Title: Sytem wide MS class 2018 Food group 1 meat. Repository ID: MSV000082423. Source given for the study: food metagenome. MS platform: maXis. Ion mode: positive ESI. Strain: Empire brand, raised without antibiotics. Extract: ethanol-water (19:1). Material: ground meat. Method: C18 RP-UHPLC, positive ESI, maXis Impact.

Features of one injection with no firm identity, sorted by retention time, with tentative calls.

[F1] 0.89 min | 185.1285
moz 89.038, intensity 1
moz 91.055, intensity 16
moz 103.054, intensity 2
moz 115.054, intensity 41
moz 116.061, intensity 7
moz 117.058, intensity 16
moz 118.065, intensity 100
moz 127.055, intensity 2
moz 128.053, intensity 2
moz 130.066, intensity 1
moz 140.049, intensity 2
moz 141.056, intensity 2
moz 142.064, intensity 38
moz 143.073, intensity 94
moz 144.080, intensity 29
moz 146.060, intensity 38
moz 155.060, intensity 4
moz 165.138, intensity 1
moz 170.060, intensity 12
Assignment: Ion formula probably C9H17N2O2+. Some main peaks are unassigned, so the spectrum may be mixed.

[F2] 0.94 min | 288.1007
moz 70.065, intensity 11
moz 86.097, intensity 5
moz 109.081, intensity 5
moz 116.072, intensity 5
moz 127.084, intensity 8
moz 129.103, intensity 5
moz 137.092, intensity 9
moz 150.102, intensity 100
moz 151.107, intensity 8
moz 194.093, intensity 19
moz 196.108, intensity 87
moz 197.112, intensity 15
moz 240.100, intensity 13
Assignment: Low-mass fragments fit 150.102 C8H12N3+, 70.065 C4H8N+. Candidate ion formulas, none certain: C11H18N3O4S+ (score 0.09, explains 63%).

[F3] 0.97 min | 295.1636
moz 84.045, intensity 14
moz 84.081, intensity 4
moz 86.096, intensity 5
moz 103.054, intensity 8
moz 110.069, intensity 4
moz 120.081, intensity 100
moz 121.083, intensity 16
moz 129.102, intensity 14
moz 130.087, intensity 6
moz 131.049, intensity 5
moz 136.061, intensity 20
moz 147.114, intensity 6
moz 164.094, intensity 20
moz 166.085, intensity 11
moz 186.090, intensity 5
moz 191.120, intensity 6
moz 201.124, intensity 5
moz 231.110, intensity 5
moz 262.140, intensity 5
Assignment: C15H23N2O4+; most likely C15H22N2O4 as [M+H]+. No structure assigned.
Possible structures for C15H22N2O4 [M+H]+ (probability): 0.12 H-Leu-Tyr-OH, CC(C)CC(N)C(=O)NC(Cc1ccc(O)cc1)C(=O)O; 0.03 Ile-Tyr, CCC(C)C(N)C(=O)NC(Cc1ccc(O)cc1)C(=O)O; 0.85 something else
Annotated peaks: m/z 84.045 C4H6NO+; m/z 86.096 C5H12N+; m/z 103.054 C8H7+; m/z 120.081 C8H10N+; m/z 129.102 C6H13N2O+; m/z 130.087 C6H12NO2+; m/z 131.049 C9H7O+; m/z 136.061 C4H10NO4+; m/z 147.114 C6H15N2O2+; m/z 164.094 C9H12N2O+•; m/z 201.124 C9H17N2O3+ loss of C6H6O

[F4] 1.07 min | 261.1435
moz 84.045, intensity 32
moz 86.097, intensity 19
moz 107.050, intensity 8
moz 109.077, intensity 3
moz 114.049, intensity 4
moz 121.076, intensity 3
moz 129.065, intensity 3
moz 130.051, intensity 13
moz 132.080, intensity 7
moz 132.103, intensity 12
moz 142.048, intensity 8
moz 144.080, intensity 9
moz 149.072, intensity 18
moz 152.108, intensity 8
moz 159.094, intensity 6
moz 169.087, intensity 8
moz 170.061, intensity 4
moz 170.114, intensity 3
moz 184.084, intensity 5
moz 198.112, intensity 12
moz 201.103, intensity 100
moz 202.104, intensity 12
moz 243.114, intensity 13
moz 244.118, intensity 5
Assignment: Low-mass fragments fit 132.080 C9H10N+, 130.051 C5H8NO3+, 86.097 C5H12N+. Commonly read as 86.097 (leucine or isoleucine immonium), though other structures fit.

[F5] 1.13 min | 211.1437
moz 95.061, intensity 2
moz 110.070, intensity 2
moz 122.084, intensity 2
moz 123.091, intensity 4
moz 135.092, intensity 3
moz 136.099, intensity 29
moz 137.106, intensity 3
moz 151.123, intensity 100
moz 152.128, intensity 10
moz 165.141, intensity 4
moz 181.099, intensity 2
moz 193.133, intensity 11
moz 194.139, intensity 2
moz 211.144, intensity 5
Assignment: C11H19N2O2+; most likely C11H18N2O2 as [M+H]+. No structure assigned.
Annotated peaks: m/z 136.099 C8H12N2+•; m/z 151.123 C9H15N2+ loss of C2H4O2; m/z 193.133 C11H17N2O+ loss of H2O; m/z 211.144 C11H19N2O2+ precursor

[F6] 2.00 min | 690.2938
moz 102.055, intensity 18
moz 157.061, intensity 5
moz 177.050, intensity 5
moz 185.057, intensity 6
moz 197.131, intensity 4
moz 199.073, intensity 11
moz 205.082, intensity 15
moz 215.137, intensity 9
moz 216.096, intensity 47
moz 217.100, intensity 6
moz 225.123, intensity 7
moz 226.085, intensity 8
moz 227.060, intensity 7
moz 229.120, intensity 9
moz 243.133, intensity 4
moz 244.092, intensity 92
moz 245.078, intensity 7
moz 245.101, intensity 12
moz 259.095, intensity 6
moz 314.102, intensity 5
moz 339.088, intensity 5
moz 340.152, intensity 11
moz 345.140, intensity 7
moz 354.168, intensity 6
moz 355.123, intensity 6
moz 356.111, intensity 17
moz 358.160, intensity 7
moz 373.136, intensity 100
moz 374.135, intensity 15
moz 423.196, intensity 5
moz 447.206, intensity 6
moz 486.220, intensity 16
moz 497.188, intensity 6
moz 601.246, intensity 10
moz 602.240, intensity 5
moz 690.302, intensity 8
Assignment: C27H44N7O14+; most likely C27H43N7O14 as [M+H]+. No structure assigned. Likely class: Polypeptides.
Annotated peaks: m/z 102.055 C4H8NO2+; m/z 157.061 C6H9N2O3+; m/z 177.050 C5H9N2O5+; m/z 185.057 C8H5N6+; m/z 199.073 C9H7N6+; m/z 205.082 C7H13N2O5+; m/z 216.096 C6H12N6O3+•; m/z 225.123 C11H17N2O3+; m/z 229.120 C11H13N6+; m/z 243.133 C11H19N2O4+; m/z 244.092 C9H14N3O5+; m/z 245.101 C9H15N3O5+•; m/z 259.095 C11H11N6O2+; m/z 314.102 C17H16NO5+; m/z 340.152 C16H18N7O2+; m/z 373.136 C14H21N4O8+; m/z 423.196 C17H31N2O10+; m/z 486.220 C20H32N5O9+; m/z 601.246 C24H37N6O12+ loss of C3H7NO2; m/z 602.240 C23H36N7O12+ loss of C4H8O2; m/z 690.302 C27H44N7O14+ precursor

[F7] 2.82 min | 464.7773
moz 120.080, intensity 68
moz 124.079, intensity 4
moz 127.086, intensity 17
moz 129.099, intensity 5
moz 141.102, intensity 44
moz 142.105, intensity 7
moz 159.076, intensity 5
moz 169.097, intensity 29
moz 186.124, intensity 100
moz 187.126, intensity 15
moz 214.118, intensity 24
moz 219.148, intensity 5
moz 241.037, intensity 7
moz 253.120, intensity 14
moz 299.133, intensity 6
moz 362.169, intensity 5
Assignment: Low-mass fragments fit 159.076 C6H11N2O3+, 141.102 C7H13N2O+, 120.080 C8H10N+. Commonly read as 120.080 (phenylalanine immonium), though other structures fit.

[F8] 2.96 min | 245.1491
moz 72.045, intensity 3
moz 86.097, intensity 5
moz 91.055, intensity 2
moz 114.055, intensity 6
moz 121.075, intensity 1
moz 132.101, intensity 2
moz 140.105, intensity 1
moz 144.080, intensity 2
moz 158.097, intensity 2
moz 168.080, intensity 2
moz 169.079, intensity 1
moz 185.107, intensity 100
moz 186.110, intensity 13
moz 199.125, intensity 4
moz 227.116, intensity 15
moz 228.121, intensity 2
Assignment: Ion formula probably C11H21N2O4+. This scan alone may not settle the call. Some main peaks are unassigned, so the spectrum may be mixed.

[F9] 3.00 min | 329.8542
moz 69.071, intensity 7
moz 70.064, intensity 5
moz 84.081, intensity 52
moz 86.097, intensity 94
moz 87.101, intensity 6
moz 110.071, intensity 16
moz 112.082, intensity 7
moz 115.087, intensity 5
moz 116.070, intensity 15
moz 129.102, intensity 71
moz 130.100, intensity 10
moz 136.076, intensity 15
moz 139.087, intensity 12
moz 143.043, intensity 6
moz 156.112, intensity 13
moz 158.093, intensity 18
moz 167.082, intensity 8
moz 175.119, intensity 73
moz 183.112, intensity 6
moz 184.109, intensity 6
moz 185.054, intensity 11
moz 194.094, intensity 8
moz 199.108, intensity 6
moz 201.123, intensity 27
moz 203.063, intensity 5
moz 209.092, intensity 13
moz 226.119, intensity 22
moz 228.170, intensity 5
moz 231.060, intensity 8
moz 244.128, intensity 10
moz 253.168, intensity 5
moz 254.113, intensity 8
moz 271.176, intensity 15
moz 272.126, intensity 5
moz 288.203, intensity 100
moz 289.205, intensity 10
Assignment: Low-mass fragments fit 129.102 C6H13N2O+, 116.070 C5H10NO2+, 110.071 C5H8N3+, 86.097 C5H12N+, 84.081 C5H10N+. Commonly read as 110.071 (histidine immonium), 86.097 (leucine or isoleucine immonium), 84.081 (lysine or pipecolate immonium), though other structures fit.

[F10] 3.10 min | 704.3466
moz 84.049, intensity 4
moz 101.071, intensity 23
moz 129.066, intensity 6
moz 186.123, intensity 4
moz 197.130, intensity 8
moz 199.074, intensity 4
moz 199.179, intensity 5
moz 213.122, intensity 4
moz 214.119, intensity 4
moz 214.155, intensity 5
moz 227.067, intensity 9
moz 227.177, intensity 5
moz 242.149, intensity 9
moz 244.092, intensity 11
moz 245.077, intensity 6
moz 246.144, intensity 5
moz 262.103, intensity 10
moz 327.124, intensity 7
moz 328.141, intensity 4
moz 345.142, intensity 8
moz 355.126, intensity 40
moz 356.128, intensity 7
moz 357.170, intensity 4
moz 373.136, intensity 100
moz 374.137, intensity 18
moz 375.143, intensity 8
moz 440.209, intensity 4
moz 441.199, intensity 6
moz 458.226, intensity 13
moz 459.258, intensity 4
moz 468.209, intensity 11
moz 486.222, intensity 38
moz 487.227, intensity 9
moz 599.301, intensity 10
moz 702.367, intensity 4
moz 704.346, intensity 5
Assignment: C29H50N7O13+; most likely C29H49N7O13 as [M+H]+. No structure assigned.
Annotated peaks: m/z 101.071 C4H9N2O+; m/z 129.066 C5H9N2O2+; m/z 214.155 C10H20N3O2+; m/z 242.149 C11H20N3O3+; m/z 244.092 C9H14N3O5+; m/z 246.144 C10H20N3O4+; m/z 262.103 C9H16N3O6+; m/z 327.124 C20H15N4O+; m/z 373.136 C14H21N4O8+; m/z 440.209 C14H30N7O9+; m/z 441.199 C19H29N4O8+; m/z 486.222 C22H34N2O10+•; m/z 704.346 C29H50N7O13+ precursor

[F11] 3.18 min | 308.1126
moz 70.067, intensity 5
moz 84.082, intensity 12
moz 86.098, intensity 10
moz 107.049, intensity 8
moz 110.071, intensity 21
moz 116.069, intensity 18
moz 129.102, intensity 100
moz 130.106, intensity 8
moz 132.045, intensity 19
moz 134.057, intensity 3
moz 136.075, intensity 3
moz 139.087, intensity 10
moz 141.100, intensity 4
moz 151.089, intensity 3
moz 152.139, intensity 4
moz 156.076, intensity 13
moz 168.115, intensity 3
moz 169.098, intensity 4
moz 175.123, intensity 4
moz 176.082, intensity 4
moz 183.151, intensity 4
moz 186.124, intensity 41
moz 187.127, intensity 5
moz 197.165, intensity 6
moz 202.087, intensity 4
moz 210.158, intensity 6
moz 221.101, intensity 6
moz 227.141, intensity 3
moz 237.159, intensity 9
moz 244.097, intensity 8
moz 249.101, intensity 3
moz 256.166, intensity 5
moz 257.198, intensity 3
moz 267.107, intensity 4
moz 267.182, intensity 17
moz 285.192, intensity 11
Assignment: Low-mass fragments fit 139.087 C7H11N2O+, 110.071 C5H8N3+. Commonly read as 110.071 (histidine immonium), though other structures fit.

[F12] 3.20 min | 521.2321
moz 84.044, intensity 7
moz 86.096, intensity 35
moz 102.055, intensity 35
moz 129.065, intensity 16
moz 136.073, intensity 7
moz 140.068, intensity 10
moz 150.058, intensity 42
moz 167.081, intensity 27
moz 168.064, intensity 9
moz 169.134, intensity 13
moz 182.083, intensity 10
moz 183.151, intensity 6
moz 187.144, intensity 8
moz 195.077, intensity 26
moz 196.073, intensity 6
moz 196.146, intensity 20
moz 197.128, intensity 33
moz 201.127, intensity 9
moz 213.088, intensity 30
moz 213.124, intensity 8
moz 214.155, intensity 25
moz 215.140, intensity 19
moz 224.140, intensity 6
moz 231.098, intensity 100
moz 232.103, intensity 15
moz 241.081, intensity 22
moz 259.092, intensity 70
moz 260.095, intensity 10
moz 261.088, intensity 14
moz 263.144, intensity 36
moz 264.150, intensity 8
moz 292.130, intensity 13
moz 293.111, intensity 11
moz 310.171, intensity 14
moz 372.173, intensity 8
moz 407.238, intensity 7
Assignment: Low-mass fragments fit 169.134 C9H17N2O+, 102.055 C4H8NO2+, 86.096 C5H12N+, 84.044 C4H6NO+. Commonly read as 86.096 (leucine or isoleucine immonium), though other structures fit. Candidate ion formulas, none certain: C26H37N2O7S+ (score 0.23, explains 91%).

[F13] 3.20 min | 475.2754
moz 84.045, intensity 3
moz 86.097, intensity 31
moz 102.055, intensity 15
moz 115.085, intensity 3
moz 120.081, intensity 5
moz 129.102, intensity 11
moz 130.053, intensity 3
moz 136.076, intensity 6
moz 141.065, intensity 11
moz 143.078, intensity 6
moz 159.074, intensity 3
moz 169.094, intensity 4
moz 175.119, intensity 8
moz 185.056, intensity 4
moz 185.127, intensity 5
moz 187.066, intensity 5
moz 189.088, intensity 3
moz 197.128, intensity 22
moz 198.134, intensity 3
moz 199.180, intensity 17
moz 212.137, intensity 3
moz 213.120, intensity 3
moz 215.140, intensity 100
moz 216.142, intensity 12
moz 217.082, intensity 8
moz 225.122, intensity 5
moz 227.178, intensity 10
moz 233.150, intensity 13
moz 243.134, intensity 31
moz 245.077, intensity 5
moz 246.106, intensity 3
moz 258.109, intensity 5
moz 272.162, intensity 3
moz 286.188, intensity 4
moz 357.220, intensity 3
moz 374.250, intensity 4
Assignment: Ion formula probably C21H39N4O8+.
Annotated peaks: m/z 86.097 C5H12N+; m/z 102.055 C4H8NO2+; m/z 120.081 C8H10N+; m/z 129.102 C6H13N2O+; m/z 136.076 C8H10NO+; m/z 141.065 C6H9N2O2+; m/z 175.119 C6H15N4O2+; m/z 197.128 C10H17N2O2+; m/z 199.180 C11H23N2O+; m/z 215.140 C10H19N2O3+; m/z 217.082 C8H13N2O5+; m/z 225.122 C11H17N2O3+; m/z 233.150 C10H21N2O4+; m/z 243.134 C11H19N2O4+; m/z 245.077 C9H13N2O6+; m/z 258.109 C10H16N3O5+

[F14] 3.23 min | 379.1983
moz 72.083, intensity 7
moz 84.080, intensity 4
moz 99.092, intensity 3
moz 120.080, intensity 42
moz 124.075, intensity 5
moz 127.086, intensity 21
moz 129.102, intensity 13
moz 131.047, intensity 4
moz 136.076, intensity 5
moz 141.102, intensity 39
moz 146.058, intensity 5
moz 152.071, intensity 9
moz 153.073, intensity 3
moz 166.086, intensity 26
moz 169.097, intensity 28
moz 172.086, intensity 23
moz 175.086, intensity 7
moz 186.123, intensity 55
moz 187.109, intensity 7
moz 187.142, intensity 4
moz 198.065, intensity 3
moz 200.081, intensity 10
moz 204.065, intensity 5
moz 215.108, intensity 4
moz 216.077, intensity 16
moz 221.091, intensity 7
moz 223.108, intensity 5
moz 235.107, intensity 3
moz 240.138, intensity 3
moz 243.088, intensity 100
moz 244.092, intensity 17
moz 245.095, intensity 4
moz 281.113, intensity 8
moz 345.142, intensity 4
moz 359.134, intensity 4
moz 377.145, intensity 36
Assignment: Low-mass fragments fit 172.086 C10H10N3+, 141.102 C7H13N2O+, 136.076 C8H10NO+, 129.102 C6H13N2O+, 120.080 C8H10N+. Commonly read as 120.080 (phenylalanine immonium), though other structures fit.

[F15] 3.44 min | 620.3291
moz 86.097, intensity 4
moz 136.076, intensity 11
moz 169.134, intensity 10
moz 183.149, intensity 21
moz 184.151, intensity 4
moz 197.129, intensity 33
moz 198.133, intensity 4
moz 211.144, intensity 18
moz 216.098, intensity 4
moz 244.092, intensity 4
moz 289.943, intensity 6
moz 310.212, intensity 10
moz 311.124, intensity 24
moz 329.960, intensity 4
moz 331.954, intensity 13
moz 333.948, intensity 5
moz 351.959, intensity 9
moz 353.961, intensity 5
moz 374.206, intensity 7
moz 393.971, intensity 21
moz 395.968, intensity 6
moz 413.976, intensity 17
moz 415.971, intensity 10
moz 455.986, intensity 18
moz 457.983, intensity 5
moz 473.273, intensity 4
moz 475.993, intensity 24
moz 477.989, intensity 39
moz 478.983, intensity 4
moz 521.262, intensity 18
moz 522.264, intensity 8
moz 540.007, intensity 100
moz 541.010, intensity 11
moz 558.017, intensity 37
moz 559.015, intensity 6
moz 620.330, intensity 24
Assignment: Ion formula C30H46N5O9+; adduct and structure open. This scan alone may not settle the call. Some main peaks are unassigned, so the spectrum may be mixed.

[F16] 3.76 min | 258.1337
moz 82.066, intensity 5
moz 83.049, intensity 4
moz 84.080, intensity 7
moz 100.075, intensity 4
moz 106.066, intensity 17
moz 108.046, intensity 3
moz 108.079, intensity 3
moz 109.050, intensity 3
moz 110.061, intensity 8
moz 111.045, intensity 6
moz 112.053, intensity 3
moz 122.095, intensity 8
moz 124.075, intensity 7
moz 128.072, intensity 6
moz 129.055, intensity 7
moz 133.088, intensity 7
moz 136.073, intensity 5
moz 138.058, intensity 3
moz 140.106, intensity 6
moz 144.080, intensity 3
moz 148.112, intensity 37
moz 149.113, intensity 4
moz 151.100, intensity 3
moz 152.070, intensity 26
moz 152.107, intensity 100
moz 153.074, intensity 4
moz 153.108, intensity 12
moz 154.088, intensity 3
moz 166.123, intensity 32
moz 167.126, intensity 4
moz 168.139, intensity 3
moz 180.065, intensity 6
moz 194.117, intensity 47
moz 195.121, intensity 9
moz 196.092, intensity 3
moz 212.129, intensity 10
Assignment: C12H20NO5+; most likely C12H19NO5 as [M+H]+. No structure assigned.
Annotated peaks: m/z 83.049 C5H7O+; m/z 84.080 C5H10N+; m/z 106.066 C7H8N+; m/z 110.061 C6H8NO+; m/z 111.045 C6H7O2+; m/z 124.075 C7H10NO+; m/z 129.055 C6H9O3+; m/z 148.112 C10H14N+; m/z 152.070 C8H10NO2+; m/z 152.107 C9H14NO+; m/z 166.123 C10H16NO+ loss of C2H4O4; m/z 180.065 C9H10NO3+ loss of C3H10O2; m/z 194.117 C11H16NO2+ loss of CH2O2 + H2O; m/z 212.129 C11H18NO3+ loss of CH2O2
